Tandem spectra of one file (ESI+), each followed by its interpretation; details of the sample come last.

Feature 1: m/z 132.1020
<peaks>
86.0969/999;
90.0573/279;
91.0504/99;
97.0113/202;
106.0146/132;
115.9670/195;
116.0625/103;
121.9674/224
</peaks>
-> C6H14NO2+; most likely C6H13NO2 as [M+H]+. No structure assigned. Some main peaks are unassigned, so the spectrum may be mixed. Eluted at 4.1 min.

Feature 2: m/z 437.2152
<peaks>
77.0401/130 C6H5+;
79.0540/999 C6H7+;
81.0340/631 C5H5O+;
81.0695/145 C6H9+;
83.0483/195 C5H7O+;
85.0649/240 C5H9O+;
87.0453/173 C4H7O2+;
91.0544/257 C7H7+;
93.0681/267 C7H9+;
95.0487/319 C6H7O+;
95.0841/186 C7H11+;
103.0557/173 C8H7+;
105.0476/156;
105.0701/246 C8H9+;
107.0496/653 C7H7O+;
109.0640/439 C7H9O+;
111.0427/135 C6H7O2+;
115.0365/175;
115.0556/225 C9H7+;
117.0700/233 C9H9+;
119.0859/193 C9H11+;
121.0656/289 C8H9O+;
124.9980/122;
129.0660/295;
130.0751/126;
131.0833/128;
133.0644/199 C9H9O+;
143.0845/291 C11H11+;
147.0816/240 C10H11O+;
151.0372/154 C8H7O3+;
155.0835/178 C12H11+;
163.0756/389 C10H11O2+;
165.0670/208;
181.1007/167 C14H13+;
189.0951/145;
195.0894/128
</peaks>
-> Best ion formula, uncertain: C23H33O8+. A better scan would help confirm this. Eluted at 2.9 min.

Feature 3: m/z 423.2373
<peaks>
79.0537/999 C6H7+;
81.0329/544 C5H5O+;
81.0694/319 C6H9+;
83.0501/271 C5H7O+;
85.0648/173 C5H9O+;
91.0541/806 C7H7+;
93.0690/285 C7H9+;
95.0497/203 C6H7O+;
95.0849/177 C7H11+;
103.0532/218 C8H7+;
105.0426/260;
105.0708/376 C8H9+;
107.0495/708 C7H7O+;
107.0867/139 C8H11+;
111.0445/180 C6H7O2+;
117.0680/182 C9H9+;
121.0661/216 C8H9O+;
123.0781/130;
129.0685/235 C10H9+;
131.0849/164 C10H11+;
133.1008/130 C10H13+;
141.0716/230 C11H9+;
144.0569/148;
144.0913/203;
145.0658/369 C10H9O+;
148.0853/132;
161.0980/312;
167.0811/202;
169.1034/296;
171.0813/132 C12H11O+;
175.1142/159;
215.1053/155 C14H15O2+;
282.1179/170;
309.1865/146 C21H25O2+;
421.2164/152;
423.2412/341 C23H35O7+ precursor
</peaks>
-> Best ion formula, uncertain: C23H35O7+. Eluted at 2.8 min.

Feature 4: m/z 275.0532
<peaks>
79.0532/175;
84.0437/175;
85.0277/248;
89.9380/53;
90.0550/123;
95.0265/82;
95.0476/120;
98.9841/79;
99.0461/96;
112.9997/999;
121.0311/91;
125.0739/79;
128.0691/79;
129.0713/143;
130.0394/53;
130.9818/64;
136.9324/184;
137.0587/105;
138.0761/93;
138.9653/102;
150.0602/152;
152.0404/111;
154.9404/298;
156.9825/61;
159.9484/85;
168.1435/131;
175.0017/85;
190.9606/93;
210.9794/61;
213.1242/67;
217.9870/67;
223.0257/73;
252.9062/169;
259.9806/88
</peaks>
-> Best ion formula, uncertain: C7H16O9P+. A better scan would help confirm this. Eluted at 0.7 min.

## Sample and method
Organism or sample type: Mus musculus
MS platform: maXis
Health: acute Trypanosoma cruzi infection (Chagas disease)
Material: heart tissue
Study: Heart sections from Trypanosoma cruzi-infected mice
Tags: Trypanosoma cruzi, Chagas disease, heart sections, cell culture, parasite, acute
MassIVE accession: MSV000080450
